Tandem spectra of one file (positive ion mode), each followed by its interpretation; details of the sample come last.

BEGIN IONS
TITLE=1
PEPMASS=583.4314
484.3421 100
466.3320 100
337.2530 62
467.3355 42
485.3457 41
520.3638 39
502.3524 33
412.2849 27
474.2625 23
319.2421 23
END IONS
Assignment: Tentative formulas, best first: C32H59N2O7+ 0.26. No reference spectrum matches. RT 485 s.

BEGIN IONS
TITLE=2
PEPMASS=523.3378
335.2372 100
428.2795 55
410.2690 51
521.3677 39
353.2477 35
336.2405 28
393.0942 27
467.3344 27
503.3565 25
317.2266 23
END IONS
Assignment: Ion C28H47N2O7+, likely [M+NH4]+ of C28H43NO7; structure open. RT 491 s.

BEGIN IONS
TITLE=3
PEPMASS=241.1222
129.0916 100
163.1483 44
111.0810 44 C7H11O+
241.1219 43 precursor
83.0864 38 C6H11+
194.1544 26
81.0708 25 C6H9+
181.1592 24
95.0863 19 C7H11+
121.1017 19 C9H13+
END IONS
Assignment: Ion formula probably C16H17O2+. RT 490 s.

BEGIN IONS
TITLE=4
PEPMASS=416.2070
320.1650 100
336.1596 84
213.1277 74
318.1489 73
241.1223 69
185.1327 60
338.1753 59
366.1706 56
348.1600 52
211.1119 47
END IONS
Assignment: Likely calcium adduct ion: CaC17H34N3O6+. RT 490 s.

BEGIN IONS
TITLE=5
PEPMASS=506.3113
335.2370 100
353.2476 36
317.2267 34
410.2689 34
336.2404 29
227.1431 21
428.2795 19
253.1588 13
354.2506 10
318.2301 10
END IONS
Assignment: Ion C28H44NO7+, likely [M+H]+ of C28H43NO7; structure open. RT 490 s.

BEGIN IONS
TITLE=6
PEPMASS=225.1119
111.0446 100 C6H7O2+
225.1122 87 precursor
115.0758 73 C6H11O2+
73.0658 46 C4H9O+
135.0808 34 C9H11O+ (loss of C3H6O3)
125.0602 30 C7H9O2+
112.0478 7
101.0604 5 C5H9O2+
116.0792 5
153.0547 3
END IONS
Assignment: Ion C12H17O4+, likely [M+H]+ of C12H16O4; structure open. RT 487 s.

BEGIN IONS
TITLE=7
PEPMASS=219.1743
219.1746 100 precursor
159.1170 37 C12H15+ (loss of C3H8O)
205.1591 33 C14H21O+ (loss of CH2)
91.0550 15 C7H7+
101.0605 13
73.0658 12 C4H9O+
173.0963 10
121.0289 9
135.1172 8 C10H15+ (loss of C5H8O)
203.1434 6 C14H19O+ (loss of CH4)
END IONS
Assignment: Ion formula probably C15H23O+. RT 490 s.

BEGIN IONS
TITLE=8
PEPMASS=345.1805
152.1072 100 C9H14NO+
186.0918 45 C12H12NO+
86.0973 22 C5H12N+
120.0812 11 C8H10N+
299.1646 10
86.0609 10 C4H8NO+
232.0969 9 C13H14NO3+
153.1108 9
180.1023 7 C10H14NO2+
187.0954 6
END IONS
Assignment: Ion C19H25N2O4+, likely [M+H]+ of C19H24N2O4; structure open. Likely class: Carboxylic acids and derivatives. RT 485 s.

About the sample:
Species: Fusarium fujikuroi
MS platform: Q Exactive
Sample: treatment: unconditioned medium control; material: culture extract; medium: low-nitrogen ICI medium (6 mM NH4NO3)
Project: Fusarium
